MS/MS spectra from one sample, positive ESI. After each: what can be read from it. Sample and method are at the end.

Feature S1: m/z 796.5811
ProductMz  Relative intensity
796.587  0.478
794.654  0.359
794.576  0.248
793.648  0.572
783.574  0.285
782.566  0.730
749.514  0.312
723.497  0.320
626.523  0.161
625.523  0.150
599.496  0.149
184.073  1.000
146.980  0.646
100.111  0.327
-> Tentative composition C45H83NO8P+. Estimated probability 0.76. Retention time: 634 s.
Peaks:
  796.587: C45H83NO8P+ precursor
  782.566: C44H81NO8P+ (CH2 lost)
  723.497: C41H72O8P+ (C4H11N lost)
  625.523: C41H69O4+ (C4H14NO4P lost)
  184.073: C5H15NO4P+
  100.111: C6H14N+

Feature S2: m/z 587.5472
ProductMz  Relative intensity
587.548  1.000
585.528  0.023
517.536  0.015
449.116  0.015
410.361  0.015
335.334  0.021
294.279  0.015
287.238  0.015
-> Likely inorganic or metal-containing ion. This scan alone may not settle the call. Estimated probability 0.78. Retention time: 637 s.

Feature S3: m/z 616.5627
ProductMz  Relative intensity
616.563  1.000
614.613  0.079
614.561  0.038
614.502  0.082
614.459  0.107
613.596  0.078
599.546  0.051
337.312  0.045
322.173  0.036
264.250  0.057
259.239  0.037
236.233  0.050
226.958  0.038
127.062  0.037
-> Tentative composition C40H74NO3+. This scan alone may not settle the call. Retention time: 637 s.

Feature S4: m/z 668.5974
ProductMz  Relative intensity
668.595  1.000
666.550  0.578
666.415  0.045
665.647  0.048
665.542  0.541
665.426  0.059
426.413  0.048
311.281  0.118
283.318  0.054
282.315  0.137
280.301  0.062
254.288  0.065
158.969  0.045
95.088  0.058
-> Tentative composition C44H78NO3+. This scan alone may not settle the call. Retention time: 641 s.

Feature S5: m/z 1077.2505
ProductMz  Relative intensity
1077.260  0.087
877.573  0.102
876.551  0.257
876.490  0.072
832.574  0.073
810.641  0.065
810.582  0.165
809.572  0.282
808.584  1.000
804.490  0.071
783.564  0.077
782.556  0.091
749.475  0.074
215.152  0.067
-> Likely siloxane background ion. This scan alone may not settle the call. Estimated probability 0.89. Retention time: 648 s.

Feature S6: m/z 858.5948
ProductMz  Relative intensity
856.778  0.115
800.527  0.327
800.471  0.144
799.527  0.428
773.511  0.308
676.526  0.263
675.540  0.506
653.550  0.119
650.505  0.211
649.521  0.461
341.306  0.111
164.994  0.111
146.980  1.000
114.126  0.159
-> Tentative composition C48H86NNaO8P+. Estimated probability 0.76. Retention time: 649 s.
Peaks:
  799.527: C45H77NaO8P+ (C3H9N lost)
  773.511: C43H75NaO8P+ (C5H11N lost)
  341.306: C21H41O3+

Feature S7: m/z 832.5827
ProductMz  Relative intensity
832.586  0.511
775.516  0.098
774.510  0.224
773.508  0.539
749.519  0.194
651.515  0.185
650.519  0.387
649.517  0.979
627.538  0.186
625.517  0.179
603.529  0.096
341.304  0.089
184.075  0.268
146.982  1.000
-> Tentative composition C46H84NNaO8P+. Estimated probability 0.61. Retention time: 652 s.
Peaks:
  832.586: C46H84NNaO8P+ precursor
  773.508: C43H75NaO8P+ (C3H9N lost)
  341.304: C21H41O3+
  184.075: C12H10NO+
  146.982: C2H5NaO4P+

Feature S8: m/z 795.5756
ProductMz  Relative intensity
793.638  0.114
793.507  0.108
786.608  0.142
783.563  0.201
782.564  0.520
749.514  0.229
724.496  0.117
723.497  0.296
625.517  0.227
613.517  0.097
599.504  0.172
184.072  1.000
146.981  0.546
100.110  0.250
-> Tentative composition C45H81NO8P+. Retention time: 658 s.

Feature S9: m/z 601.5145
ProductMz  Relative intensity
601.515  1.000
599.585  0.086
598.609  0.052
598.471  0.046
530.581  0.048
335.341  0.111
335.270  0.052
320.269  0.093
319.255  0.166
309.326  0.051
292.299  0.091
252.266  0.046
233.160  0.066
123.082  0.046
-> Tentative composition C37H70NaO4+. This ion alone may not settle the call. Retention time: 670 s.

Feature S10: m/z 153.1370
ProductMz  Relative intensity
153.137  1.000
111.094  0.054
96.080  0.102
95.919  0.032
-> Tentative composition C9H17N2+. Estimated probability 0.78. Retention time: 672 s.
Peaks:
  153.137: C9H17N2+ precursor
  96.080: C6H10N+ (C3H7N lost)

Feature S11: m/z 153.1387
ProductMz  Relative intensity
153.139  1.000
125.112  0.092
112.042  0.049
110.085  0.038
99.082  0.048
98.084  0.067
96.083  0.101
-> Composition C9H17N2+; not identified further. This scan alone may not settle the call. Retention time: 673 s.

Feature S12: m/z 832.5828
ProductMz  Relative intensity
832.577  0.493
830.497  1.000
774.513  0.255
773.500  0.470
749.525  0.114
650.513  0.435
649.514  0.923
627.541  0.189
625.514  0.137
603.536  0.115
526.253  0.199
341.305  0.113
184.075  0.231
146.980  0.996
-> Tentative composition C46H84NNaO8P+. Estimated probability 0.77. Retention time: 683 s.
Peaks:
  832.577: C46H84NNaO8P+ precursor
  773.500: C43H75NaO8P+ (C3H9N lost)
  341.305: C21H41O3+

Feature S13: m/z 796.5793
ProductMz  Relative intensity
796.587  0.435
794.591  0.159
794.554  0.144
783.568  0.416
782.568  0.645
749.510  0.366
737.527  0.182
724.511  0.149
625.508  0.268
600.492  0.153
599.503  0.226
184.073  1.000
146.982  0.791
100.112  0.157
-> Tentative composition C45H83NO8P+. Retention time: 688 s.
Peaks:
  796.587: C45H83NO8P+ precursor
  782.568: C44H81NO8P+ (CH2 lost)
  599.503: C39H67O4+ (C6H16NO4P lost)
  184.073: C5H15NO4P+
  100.112: C6H14N+

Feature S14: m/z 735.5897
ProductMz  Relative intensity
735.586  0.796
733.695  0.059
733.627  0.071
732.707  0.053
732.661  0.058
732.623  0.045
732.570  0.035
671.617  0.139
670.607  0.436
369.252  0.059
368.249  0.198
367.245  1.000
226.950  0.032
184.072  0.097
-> Tentative composition C46H80NaO5+. This scan alone may not settle the call. Estimated probability 0.72. Retention time: 691 s.

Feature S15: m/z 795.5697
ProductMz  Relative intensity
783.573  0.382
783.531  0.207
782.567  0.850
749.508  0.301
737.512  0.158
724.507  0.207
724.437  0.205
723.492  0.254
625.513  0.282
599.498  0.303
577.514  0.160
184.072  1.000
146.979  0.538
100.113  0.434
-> Tentative composition C45H81NO8P+. Retention time: 693 s.

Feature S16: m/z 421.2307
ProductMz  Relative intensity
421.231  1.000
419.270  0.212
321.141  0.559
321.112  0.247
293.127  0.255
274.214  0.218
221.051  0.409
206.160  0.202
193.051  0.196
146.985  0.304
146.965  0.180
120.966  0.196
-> Tentatively Tri(butoxyethyl)phosphate, CCCCOCCOP(=O)(OCCOCCCC)OCCOCCCC (C18H39O7P, [M+Na]+). Retention time: 693 s.

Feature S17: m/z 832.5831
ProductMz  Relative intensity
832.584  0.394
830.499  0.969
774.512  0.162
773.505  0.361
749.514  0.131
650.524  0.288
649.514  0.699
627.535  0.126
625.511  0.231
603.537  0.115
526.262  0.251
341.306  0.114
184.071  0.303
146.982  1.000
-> Tentative composition C48H83NO8P+. Estimated probability 0.78. Retention time: 716 s.
Peaks:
  832.584: C48H83NO8P+ precursor
  774.512: C44H73NO8P+ (C4H10 lost)
  773.505: C45H74O8P+ (C3H9N lost)
  749.514: C43H74O8P+ (C5H9N lost)
  627.535: C41H71O4+
  603.537: C39H71O4+
  341.306: C21H41O3+

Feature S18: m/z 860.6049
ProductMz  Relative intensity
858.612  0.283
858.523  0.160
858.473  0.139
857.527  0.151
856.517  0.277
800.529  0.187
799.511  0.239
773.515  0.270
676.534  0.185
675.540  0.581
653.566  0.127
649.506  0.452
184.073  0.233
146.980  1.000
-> A weak lead: Hex2Cer 34:2;O2, C46H85NO13, [M+H]+. This spectrum alone may not be enough to confirm it. Estimated probability 0.59. Retention time: 720 s.
Peaks:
  676.534: C37H74NO9+ (C9H12O4 lost)
  675.540: C38H75O9+ (C8H11NO4 lost)
  653.566: C40H77O6+
  649.506: C39H69O7+

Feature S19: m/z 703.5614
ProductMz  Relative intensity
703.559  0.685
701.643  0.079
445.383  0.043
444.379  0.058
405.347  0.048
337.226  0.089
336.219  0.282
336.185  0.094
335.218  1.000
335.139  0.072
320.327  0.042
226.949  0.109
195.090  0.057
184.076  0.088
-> Tentative composition C45H76NaO4+. This scan alone may not settle the call. Estimated probability 0.73. Retention time: 722 s.

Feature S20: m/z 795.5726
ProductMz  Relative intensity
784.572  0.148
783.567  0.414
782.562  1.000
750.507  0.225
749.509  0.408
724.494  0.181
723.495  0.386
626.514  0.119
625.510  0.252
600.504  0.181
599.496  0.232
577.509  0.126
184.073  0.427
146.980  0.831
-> Tentative composition C45H81NO8P+. Retention time: 734 s.

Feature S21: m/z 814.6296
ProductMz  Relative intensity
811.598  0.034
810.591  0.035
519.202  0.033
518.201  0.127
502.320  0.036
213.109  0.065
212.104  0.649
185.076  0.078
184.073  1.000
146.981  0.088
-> Probably PC 38:2, C46H88NO8P, as [M+H]+. Estimated probability 0.89. Retention time: 742 s.
Peaks:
  212.104: C7H19NO4P+
  184.073: C5H15NO4P+

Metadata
Source given for the study: animalia
MS platform: maXis
Preparation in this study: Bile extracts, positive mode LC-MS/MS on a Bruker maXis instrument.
Method: positive mode LC-MS/MS, maXis
Material: bile
Study: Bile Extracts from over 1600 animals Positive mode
Tags: Bile Acids, Animals, Bile Salts
